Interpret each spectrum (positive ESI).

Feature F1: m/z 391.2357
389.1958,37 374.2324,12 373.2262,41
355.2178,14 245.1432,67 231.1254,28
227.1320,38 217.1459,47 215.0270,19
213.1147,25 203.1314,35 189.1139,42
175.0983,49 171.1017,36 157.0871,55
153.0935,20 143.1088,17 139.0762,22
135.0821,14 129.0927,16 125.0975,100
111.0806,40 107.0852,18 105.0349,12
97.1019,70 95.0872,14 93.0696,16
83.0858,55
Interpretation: Ion formula probably C19H35O8+. Elutes at 4.4 min.
Fragment ions: 83.0858 = C6H11+; 93.0696 = C7H9+; 95.0872 = C7H11+; 97.1019 = C7H13+; 105.0349 = C7H5O+; 107.0852 = C8H11+; 111.0806 = C7H11O+; 125.0975 = C8H13O+; 129.0927 = C7H13O2+; 135.0821 = C9H11O+; 139.0762 = C8H11O2+; 143.1088 = C8H15O2+; 153.0935 = C9H13O2+; 157.0871 = C8H13O3+; 171.1017 = C9H15O3+; 175.0983 = C8H15O4+; 189.1139 = C9H17O4+; 213.1147 = C11H17O4+; 217.1459 = C11H21O4+; 231.1254 = C11H19O5+; 373.2262 = C19H33O7+ (H2O lost)

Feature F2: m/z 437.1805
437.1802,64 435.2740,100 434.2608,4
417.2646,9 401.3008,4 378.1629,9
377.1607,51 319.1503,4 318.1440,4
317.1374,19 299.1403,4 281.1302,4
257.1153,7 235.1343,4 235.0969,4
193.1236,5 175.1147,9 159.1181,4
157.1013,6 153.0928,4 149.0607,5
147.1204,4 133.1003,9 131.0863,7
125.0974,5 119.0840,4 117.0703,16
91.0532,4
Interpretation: Likely formula C20H30O9 ([M+Na]+, ion C20H30NaO9+). Elutes at 4.7 min.

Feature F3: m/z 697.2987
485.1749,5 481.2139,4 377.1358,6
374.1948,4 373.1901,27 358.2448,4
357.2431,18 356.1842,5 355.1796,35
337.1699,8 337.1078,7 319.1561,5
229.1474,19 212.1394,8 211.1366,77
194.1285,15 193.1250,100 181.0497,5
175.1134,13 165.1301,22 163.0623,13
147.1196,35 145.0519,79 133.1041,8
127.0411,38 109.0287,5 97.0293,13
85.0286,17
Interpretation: Precursor loses C12H20O10 to 373.1901. Fragments with one fitting formula: 165.1301 C11H17O+. No confident formula. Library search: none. Elutes at 4.3 min.

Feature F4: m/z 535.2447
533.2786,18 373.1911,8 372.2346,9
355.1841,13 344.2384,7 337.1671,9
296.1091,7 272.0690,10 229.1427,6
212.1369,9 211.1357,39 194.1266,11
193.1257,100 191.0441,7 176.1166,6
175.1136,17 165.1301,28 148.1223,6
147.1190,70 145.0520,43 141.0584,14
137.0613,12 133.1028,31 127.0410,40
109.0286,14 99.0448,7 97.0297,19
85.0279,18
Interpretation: Composition C24H39O13+; not identified further. A better scan would help confirm this. (p = 0.97). Elutes at 4.3 min.
Fragment ions: 85.0279 = C4H5O2+; 97.0297 = C5H5O2+; 99.0448 = C5H7O2+; 109.0286 = C6H5O2+; 127.0410 = C6H7O3+; 133.1028 = C10H13+; 137.0613 = C8H9O2+; 145.0520 = C6H9O4+; 147.1190 = C11H15+; 165.1301 = C11H17O+; 175.1136 = C12H15O+; 211.1357 = C12H19O3+; 229.1427 = C12H21O4+; 337.1671 = C18H25O6+; 373.1911 = C18H29O8+

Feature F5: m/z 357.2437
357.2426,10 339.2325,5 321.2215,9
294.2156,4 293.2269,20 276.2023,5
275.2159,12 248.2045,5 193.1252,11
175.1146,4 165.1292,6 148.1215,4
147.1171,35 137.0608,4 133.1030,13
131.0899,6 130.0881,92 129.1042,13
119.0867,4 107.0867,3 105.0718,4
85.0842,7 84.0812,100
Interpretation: Likely formula C18H32N2O5 ([M+H]+, ion C18H33N2O5+). A better scan would help confirm this. (p = 0.90). Elutes at 4.2 min.
Fragment ions: 84.0812 = C5H10N+; 129.1042 = C6H13N2O+; 130.0881 = C6H12NO2+; 133.1030 = C10H13+; 137.0608 = C8H9O2+; 147.1171 = C11H15+; 165.1292 = C11H17O+; 193.1252 = C12H17O2+; 248.2045 = C16H26NO+; 275.2159 = C17H27N2O+ (CH6O4 lost); 293.2269 = C17H29N2O2+ (CH2O2 + H2O lost); 321.2215 = C18H29N2O3+ (2 H2O lost); 339.2325 = C18H31N2O4+ (H2O lost); 357.2426 = C18H33N2O5+ (precursor)

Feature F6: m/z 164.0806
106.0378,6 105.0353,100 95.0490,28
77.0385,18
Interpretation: Likely formula C10H10O2 ([M+H]+, ion C10H11O2+). The selected precursor is its M+1 isotope peak. (p = 0.81). Elutes at 4.6 min.

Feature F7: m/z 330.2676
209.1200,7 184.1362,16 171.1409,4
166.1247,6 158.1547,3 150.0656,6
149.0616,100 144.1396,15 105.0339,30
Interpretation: Ion formula probably C18H36NO4+. (p = 0.50). Elutes at 4.5 min.
Fragment ions: 105.0339 = C7H5O+; 144.1396 = C8H18NO+; 149.0616 = C9H9O2+; 166.1247 = C10H16NO+; 184.1362 = C10H18NO2+

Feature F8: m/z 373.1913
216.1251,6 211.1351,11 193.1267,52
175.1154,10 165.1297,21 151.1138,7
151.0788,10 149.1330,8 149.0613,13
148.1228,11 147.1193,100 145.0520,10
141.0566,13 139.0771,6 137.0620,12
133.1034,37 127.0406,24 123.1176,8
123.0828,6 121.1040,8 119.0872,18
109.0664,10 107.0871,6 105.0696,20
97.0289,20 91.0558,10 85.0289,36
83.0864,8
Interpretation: Ion formula probably C18H29O8+. A better scan would help confirm this. (p = 0.70). Elutes at 4.1 min.
Fragment ions: 83.0864 = C6H11+; 85.0289 = C4H5O2+; 91.0558 = C7H7+; 97.0289 = C5H5O2+; 105.0696 = C8H9+; 107.0871 = C8H11+; 109.0664 = C7H9O+; 119.0872 = C9H11+; 123.0828 = C8H11O+; 123.1176 = C9H15+; 127.0406 = C6H7O3+; 133.1034 = C10H13+; 137.0620 = C8H9O2+; 139.0771 = C8H11O2+; 141.0566 = C7H9O3+; 145.0520 = C6H9O4+; 147.1193 = C11H15+; 149.0613 = C9H9O2+; 149.1330 = C11H17+; 151.1138 = C10H15O+; 165.1297 = C11H17O+; 211.1351 = C12H19O3+

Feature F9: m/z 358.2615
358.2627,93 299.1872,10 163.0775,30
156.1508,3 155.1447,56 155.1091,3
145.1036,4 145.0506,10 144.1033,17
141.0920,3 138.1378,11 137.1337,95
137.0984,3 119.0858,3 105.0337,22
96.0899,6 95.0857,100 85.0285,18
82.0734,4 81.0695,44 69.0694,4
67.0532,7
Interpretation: Likely formula C19H35NO5 ([M+H]+, ion C19H36NO5+). (p = 0.78). Elutes at 4.7 min.
Fragment ions: 67.0532 = C5H7+; 81.0695 = C6H9+; 85.0285 = C4H5O2+; 95.0857 = C7H11+; 105.0337 = C7H5O+; 137.1337 = C10H17+; 144.1033 = C7H14NO2+; 145.0506 = C6H9O4+; 155.1447 = C10H19O+; 163.0775 = C10H11O2+; 299.1872 = C16H27O5+ (C3H9N lost)

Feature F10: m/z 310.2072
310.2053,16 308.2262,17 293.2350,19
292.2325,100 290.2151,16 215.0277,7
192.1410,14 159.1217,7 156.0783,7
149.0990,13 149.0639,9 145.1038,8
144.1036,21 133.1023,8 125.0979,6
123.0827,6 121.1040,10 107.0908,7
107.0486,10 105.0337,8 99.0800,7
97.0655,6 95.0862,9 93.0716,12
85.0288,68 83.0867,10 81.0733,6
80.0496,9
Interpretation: Composition C17H28NO4+; not identified further. A better scan would help confirm this. Elutes at 4.2 min.

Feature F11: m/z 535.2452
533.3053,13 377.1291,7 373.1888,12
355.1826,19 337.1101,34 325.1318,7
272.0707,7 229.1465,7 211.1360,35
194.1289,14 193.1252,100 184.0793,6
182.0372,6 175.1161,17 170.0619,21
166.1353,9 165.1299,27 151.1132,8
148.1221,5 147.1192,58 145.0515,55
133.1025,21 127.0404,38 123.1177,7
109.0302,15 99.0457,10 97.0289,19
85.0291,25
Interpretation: Composition C24H39O13+; not identified further. A better scan would help confirm this. (p = 0.96). Elutes at 4.2 min.
Fragment ions: 85.0291 = C4H5O2+; 97.0289 = C5H5O2+; 99.0457 = C5H7O2+; 109.0302 = C6H5O2+; 123.1177 = C9H15+; 127.0404 = C6H7O3+; 133.1025 = C10H13+; 145.0515 = C6H9O4+; 147.1192 = C11H15+; 151.1132 = C10H15O+; 165.1299 = C11H17O+; 193.1252 = C12H17O2+; 211.1360 = C12H19O3+; 229.1465 = C12H21O4+; 325.1318 = C16H21O7+; 373.1888 = C18H29O8+; 377.1291 = C12H25O13+

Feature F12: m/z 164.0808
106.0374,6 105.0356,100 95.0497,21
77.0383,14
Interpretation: Ion formula probably C10H11O2+. The selected precursor is its M+1 isotope peak. (p = 0.84). Elutes at 4.4 min.

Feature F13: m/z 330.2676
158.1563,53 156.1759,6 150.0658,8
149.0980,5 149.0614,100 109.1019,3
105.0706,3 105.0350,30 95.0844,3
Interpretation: Ion formula probably C18H36NO4+. A better scan would help confirm this. (p = 0.90). Elutes at 4.5 min.
Fragment ions: 105.0350 = C7H5O+; 149.0614 = C9H9O2+; 149.0980 = C10H13O+; 156.1759 = C10H22N+; 158.1563 = C9H20NO+

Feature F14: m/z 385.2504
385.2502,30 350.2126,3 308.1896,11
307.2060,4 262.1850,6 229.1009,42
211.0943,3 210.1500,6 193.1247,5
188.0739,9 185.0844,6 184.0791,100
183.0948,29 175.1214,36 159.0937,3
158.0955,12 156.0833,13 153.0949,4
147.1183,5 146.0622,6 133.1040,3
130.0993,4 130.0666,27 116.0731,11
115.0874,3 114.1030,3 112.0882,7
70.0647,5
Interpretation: Ion formula probably C18H33N4O5+. (p = 0.70). Elutes at 4.1 min.
Fragment ions: 70.0647 = C4H8N+; 112.0882 = C5H10N3+; 116.0731 = C5H10NO2+; 130.0666 = C9H8N+; 130.0993 = C5H12N3O+; 146.0622 = C9H8NO+; 147.1183 = C11H15+; 156.0833 = C11H10N+; 158.0955 = C11H12N+; 193.1247 = C12H17O2+; 210.1500 = C12H20NO2+; 307.2060 = C17H27N2O3+ (CH6N2O2 lost); 308.1896 = C17H26NO4+ (CH7N3O lost); 385.2502 = C18H33N4O5+ (precursor)

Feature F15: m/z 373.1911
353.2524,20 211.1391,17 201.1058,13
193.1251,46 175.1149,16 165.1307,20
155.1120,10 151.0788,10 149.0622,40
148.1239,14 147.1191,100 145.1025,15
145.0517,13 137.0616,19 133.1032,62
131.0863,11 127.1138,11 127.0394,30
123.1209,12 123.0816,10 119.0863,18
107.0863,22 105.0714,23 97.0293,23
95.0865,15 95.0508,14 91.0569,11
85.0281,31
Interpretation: Ion formula probably C18H29O8+. A better scan would help confirm this. (p = 0.84). Elutes at 4.2 min.
Fragment ions: 85.0281 = C4H5O2+; 95.0508 = C6H7O+; 95.0865 = C7H11+; 97.0293 = C5H5O2+; 105.0714 = C8H9+; 107.0863 = C8H11+; 119.0863 = C9H11+; 123.0816 = C8H11O+; 127.0394 = C6H7O3+; 127.1138 = C8H15O+; 131.0863 = C10H11+; 133.1032 = C10H13+; 137.0616 = C8H9O2+; 145.0517 = C6H9O4+; 145.1025 = C11H13+; 147.1191 = C11H15+; 149.0622 = C9H9O2+; 193.1251 = C12H17O2+

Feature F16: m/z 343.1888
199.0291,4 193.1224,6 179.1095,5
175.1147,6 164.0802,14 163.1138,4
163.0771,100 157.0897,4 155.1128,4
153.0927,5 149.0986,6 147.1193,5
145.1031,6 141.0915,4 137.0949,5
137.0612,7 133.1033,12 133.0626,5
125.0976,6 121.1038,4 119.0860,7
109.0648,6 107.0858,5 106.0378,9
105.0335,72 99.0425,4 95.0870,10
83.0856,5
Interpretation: Fragments with one fitting formula: 95.0870 C7H11+, 83.0856 C6H11+. Candidate ion formulas, none certain: C16H27N2O6+, score 0.19. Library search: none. Elutes at 4.4 min.

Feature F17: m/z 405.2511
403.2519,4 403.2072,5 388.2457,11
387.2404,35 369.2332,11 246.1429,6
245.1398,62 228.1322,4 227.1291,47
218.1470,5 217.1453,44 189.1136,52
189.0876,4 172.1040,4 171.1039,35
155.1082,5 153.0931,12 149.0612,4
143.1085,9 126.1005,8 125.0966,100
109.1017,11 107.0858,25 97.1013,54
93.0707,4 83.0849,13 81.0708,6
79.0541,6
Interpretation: Ion formula probably C20H37O8+. Elutes at 4.7 min.
Fragment ions: 79.0541 = C6H7+; 81.0708 = C6H9+; 83.0849 = C6H11+; 93.0707 = C7H9+; 97.1013 = C7H13+; 107.0858 = C8H11+; 109.1017 = C8H13+; 125.0966 = C8H13O+; 143.1085 = C8H15O2+; 153.0931 = C9H13O2+; 155.1082 = C9H15O2+; 171.1039 = C9H15O3+; 189.1136 = C9H17O4+; 217.1453 = C11H21O4+; 227.1291 = C12H19O4+; 245.1398 = C12H21O5+; 369.2332 = C20H33O6+ (2 H2O lost); 387.2404 = C20H35O7+ (H2O lost)

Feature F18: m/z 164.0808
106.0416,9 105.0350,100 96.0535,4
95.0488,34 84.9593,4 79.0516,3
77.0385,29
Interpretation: Ion formula probably C10H11O2+. The selected precursor is its M+1 isotope peak. (p = 0.88). Elutes at 4.5 min.

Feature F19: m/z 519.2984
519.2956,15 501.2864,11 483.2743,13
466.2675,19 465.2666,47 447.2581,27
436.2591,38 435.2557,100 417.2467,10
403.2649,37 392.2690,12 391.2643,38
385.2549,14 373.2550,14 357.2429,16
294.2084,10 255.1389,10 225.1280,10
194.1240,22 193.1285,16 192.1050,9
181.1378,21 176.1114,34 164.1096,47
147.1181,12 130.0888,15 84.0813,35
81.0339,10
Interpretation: Ion formula probably C24H43N2O10+. A better scan would help confirm this. (p = 0.71). Elutes at 4.1 min.
Fragment ions: 81.0339 = C5H5O+; 84.0813 = C5H10N+; 130.0888 = C6H12NO2+; 147.1181 = C11H15+; 164.1096 = C10H14NO+; 192.1050 = C11H14NO2+; 225.1280 = C16H17O+; 255.1389 = C17H19O2+; 294.2084 = C17H28NO3+; 391.2643 = C22H35N2O4+; 403.2649 = C23H35N2O4+; 435.2557 = C23H35N2O6+ (CH8O4 lost); 447.2581 = C22H39O9+ (C2H4N2O lost); 465.2666 = C24H37N2O7+ (3 H2O lost); 483.2743 = C24H39N2O8+ (2 H2O lost); 501.2864 = C24H41N2O9+ (H2O lost); 519.2956 = C24H43N2O10+ (precursor)

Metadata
Organism or sample type: Homo sapiens
Acquired on: maXis
Preparation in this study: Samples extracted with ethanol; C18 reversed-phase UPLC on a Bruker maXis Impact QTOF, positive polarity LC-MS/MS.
Material: feces
Method: C18 RP-UPLC maXis Impact positive mode
Clinical group: healthy late preterm infant
